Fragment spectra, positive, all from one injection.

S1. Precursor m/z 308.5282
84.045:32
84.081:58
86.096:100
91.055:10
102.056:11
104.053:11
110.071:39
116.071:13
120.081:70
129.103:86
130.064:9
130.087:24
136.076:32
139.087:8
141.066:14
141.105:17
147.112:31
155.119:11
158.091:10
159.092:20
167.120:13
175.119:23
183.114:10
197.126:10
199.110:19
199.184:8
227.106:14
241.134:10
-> Fragments with one fitting formula: 102.056 C4H8NO2+, 91.055 C7H7+, 86.096 C5H12N+, 84.081 C5H10N+, 84.045 C4H6NO+. Commonly read as 86.096 (leucine or isoleucine immonium), 84.081 (lysine or pipecolate immonium), 84.045 (glutamate or glutamine fragment), though other structures fit. Retention time: 3.3 min.

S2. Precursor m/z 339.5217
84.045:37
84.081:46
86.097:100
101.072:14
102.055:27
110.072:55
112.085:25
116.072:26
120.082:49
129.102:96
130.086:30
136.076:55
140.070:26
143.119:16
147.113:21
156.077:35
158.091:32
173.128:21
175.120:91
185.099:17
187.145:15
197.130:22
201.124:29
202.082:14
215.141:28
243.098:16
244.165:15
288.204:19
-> Fragments with one fitting formula: 116.072 C5H10NO2+, 102.055 C4H8NO2+, 101.072 C4H9N2O+, 86.097 C5H12N+, 84.081 C5H10N+, 84.045 C4H6NO+. Commonly read as 86.097 (leucine or isoleucine immonium), 84.081 (lysine or pipecolate immonium), 84.045 (glutamate or glutamine fragment), though other structures fit. Retention time: 3.3 min.

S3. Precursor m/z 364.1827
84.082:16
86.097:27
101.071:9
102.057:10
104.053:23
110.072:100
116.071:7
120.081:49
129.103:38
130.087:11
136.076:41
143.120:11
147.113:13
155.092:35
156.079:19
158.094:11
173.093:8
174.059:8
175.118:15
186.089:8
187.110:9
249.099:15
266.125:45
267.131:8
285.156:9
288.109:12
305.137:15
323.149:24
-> Fragments with one fitting formula: 147.113 C6H15N2O2+, 136.076 C8H10NO+, 130.087 C6H12NO2+, 116.071 C5H10NO2+, 101.071 C4H9N2O+, 86.097 C5H12N+, 84.082 C5H10N+. Commonly read as 136.076 (tyrosine immonium), 86.097 (leucine or isoleucine immonium), 84.082 (lysine or pipecolate immonium), though other structures fit. Retention time: 3.3 min.

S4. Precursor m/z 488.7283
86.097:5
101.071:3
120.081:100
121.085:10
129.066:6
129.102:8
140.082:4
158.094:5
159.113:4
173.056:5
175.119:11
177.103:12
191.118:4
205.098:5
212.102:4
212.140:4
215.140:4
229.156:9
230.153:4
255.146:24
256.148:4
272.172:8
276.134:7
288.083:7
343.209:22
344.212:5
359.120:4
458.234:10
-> Fragments with one fitting formula: 129.066 C5H9N2O2+. Retention time: 3.4 min.

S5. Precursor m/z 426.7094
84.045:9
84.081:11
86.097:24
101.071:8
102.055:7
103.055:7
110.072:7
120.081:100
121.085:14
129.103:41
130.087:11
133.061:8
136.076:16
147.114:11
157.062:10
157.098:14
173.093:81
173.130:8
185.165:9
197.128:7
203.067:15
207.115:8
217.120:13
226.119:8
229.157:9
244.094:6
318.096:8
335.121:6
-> Fragments with one fitting formula: 173.093 C7H13N2O3+, 157.098 C7H13N2O2+, 136.076 C8H10NO+, 103.055 C8H7+, 102.055 C4H8NO2+, 101.071 C4H9N2O+, 86.097 C5H12N+, 84.081 C5H10N+, 84.045 C4H6NO+. Commonly read as 136.076 (tyrosine immonium), 86.097 (leucine or isoleucine immonium), though other structures fit. Retention time: 3.4 min.

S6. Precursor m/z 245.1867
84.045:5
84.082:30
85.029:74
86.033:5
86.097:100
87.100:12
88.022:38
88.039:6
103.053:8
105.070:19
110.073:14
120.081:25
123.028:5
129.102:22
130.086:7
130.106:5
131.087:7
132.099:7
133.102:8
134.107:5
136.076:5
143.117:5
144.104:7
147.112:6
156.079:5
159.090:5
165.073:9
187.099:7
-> Likely formula C12H24N2O3 ([M+H]+, ion C12H25N2O3+). Class: Carboxylic acids and derivatives. Estimated probability 0.79. Retention time: 3.4 min.
Fragment ions: 84.045 C4H6NO+; 84.082 C5H10N+; 85.029 C4H5O2+; 86.097 C5H12N+; 88.039 C3H6NO2+; 105.070 C8H9+; 130.086 C6H12NO2+; 131.087 C10H11+; 133.102 C10H13+

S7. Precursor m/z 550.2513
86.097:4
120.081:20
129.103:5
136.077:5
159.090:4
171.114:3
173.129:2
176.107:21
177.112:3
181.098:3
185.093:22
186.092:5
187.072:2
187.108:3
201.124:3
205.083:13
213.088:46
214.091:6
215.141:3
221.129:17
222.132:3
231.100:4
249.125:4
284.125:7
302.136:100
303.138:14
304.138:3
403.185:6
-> Formula candidates: C31H34F2N3O4+ (100% of fragment height). Retention time: 3.4 min.

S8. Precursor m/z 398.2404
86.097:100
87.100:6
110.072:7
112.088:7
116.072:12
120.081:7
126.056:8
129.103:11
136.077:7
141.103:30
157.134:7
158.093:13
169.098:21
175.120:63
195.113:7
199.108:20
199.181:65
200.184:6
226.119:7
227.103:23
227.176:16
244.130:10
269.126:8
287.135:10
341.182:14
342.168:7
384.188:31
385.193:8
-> Fragments with one fitting formula: 158.093 C6H12N3O2+, 141.103 C7H13N2O+, 136.077 C8H10NO+, 126.056 C6H8NO2+, 116.072 C5H10NO2+, 86.097 C5H12N+. Commonly read as 86.097 (leucine or isoleucine immonium), though other structures fit. Formula candidates: C18H32N5O5+ (91% of fragment height). Retention time: 3.4 min.

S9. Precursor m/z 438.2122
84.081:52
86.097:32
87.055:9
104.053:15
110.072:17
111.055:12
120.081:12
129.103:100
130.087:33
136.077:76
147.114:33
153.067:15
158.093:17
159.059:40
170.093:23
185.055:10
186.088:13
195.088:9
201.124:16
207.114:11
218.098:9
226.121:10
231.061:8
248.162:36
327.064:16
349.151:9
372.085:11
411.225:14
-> Fragments with one fitting formula: 170.093 C7H12N3O2+, 153.067 C7H9N2O2+, 136.077 C8H10NO+, 111.055 C5H7N2O+, 87.055 C3H7N2O+, 86.097 C5H12N+, 84.081 C5H10N+. Commonly read as 136.077 (tyrosine immonium), 86.097 (leucine or isoleucine immonium), 84.081 (lysine or pipecolate immonium), though other structures fit. Retention time: 3.5 min.

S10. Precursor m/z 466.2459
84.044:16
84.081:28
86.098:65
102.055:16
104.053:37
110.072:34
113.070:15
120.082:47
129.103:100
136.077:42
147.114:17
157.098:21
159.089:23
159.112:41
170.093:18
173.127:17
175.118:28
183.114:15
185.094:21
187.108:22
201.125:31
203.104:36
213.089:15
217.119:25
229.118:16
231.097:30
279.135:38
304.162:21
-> Fragments with one fitting formula: 170.093 C7H12N3O2+, 136.077 C8H10NO+, 102.055 C4H8NO2+, 84.081 C5H10N+, 84.044 C4H6NO+. Commonly read as 136.077 (tyrosine immonium), 84.081 (lysine or pipecolate immonium), 84.044 (glutamate or glutamine fragment), though other structures fit. Retention time: 3.5 min.

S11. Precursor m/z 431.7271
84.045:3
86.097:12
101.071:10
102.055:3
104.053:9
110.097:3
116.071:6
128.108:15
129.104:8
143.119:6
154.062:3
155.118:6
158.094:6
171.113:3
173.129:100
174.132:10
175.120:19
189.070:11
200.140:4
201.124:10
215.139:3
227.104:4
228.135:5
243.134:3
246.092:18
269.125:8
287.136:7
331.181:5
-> Fragments with one fitting formula: 143.119 C7H15N2O+, 128.108 C7H14NO+, 116.071 C5H10NO2+, 101.071 C4H9N2O+, 86.097 C5H12N+. Retention time: 3.5 min.

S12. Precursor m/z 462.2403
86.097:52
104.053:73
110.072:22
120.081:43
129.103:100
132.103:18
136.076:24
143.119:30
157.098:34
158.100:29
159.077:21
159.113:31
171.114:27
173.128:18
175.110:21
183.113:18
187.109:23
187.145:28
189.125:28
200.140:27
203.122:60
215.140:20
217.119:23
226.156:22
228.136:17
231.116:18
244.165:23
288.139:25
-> Fragments with one fitting formula: 159.077 C6H11N2O3+, 143.119 C7H15N2O+, 132.103 C6H14NO2+, 110.072 C5H8N3+, 86.097 C5H12N+. Commonly read as 110.072 (histidine immonium), 86.097 (leucine or isoleucine immonium), though other structures fit. Retention time: 3.5 min.

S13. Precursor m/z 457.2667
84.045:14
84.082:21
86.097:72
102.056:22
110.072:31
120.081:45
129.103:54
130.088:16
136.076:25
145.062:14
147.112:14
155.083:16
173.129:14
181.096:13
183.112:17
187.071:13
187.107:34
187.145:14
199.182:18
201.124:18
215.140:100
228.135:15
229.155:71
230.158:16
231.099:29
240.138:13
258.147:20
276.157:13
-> Tentative composition C21H37N4O7+. Estimated probability 0.54. Retention time: 3.6 min.
Fragment ions: 84.045 C4H6NO+; 84.082 C5H10N+; 86.097 C5H12N+; 102.056 C4H8NO2+; 110.072 C5H8N3+; 136.076 C8H10NO+; 145.062 C5H9N2O3+; 155.083 C7H11N2O2+; 173.129 C8H17N2O2+; 187.071 C7H11N2O4+; 187.145 C9H19N2O2+; 199.182 C11H23N2O+; 201.124 C9H17N2O3+; 215.140 C10H19N2O3+; 228.135 C10H18N3O3+; 229.155 C11H21N2O3+; 231.099 C9H15N2O5+; 240.138 C16H18NO+; 276.157 C11H22N3O5+

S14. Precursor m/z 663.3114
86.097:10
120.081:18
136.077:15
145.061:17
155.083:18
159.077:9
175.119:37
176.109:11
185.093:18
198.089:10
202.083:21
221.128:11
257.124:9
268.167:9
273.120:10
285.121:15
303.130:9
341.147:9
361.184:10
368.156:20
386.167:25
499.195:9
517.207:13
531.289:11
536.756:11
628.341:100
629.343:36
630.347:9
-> Fragments with one fitting formula: 159.077 C6H11N2O3+, 145.061 C5H9N2O3+, 136.077 C8H10NO+, 86.097 C5H12N+. Retention time: 3.7 min.

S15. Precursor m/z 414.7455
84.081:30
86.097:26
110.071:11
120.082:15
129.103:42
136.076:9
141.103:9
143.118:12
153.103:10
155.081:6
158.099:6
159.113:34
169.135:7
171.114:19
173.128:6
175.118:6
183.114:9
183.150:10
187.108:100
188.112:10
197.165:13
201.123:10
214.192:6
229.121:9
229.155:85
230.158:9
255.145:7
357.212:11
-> Fragments with one fitting formula: 169.135 C9H17N2O+, 110.071 C5H8N3+, 86.097 C5H12N+, 84.081 C5H10N+. Commonly read as 86.097 (leucine or isoleucine immonium), 84.081 (lysine or pipecolate immonium), though other structures fit. Retention time: 3.7 min.

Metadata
Organism or sample type: Kyphosus
Mass spectrometer: maXis
Gut section: pyloric caeca
Material: gut digesta
Method: polar C18, ESI positive, DDA, maXis HD
Extract: 50% MeOH/H2O
Data set: Fishgut Samples from Kona June 2019
Keywords: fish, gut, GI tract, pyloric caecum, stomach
